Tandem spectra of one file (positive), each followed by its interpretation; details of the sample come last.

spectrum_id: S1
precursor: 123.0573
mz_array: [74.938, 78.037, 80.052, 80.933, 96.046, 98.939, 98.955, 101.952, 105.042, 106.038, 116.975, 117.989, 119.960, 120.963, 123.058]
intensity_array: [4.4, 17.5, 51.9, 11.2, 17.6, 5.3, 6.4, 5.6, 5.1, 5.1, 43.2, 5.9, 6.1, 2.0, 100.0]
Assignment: Precursor loses HCN to 96.046, HNCO to 80.052, CH3NO to 78.037. No formula scored well. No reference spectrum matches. RT = 375 s

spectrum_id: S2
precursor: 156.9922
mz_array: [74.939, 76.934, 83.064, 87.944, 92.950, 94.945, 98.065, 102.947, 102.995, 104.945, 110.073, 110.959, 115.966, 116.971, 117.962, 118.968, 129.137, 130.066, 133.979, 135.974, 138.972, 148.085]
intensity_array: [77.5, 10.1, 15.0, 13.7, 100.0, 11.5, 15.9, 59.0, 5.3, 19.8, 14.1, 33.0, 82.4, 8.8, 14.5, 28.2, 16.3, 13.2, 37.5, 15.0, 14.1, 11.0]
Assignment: Reads as inorganic or metal-containing ion. RT = 378 s

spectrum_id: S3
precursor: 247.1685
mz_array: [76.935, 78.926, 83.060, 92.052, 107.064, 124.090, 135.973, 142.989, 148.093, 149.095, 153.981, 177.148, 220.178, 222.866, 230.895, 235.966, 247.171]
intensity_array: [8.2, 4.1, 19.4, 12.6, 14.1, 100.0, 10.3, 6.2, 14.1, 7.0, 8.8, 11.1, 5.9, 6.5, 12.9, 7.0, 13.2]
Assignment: Composition C12H19N6+; not identified further. This scan alone may not settle the call. Much of the strong signal is not assigned to this ion. RT = 378 s

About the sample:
Organism: Mus musculus
Instrument: maXis
Study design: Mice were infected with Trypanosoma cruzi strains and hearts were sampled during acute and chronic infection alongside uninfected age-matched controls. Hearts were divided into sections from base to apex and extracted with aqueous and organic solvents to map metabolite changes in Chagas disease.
Material: heart tissue
Health: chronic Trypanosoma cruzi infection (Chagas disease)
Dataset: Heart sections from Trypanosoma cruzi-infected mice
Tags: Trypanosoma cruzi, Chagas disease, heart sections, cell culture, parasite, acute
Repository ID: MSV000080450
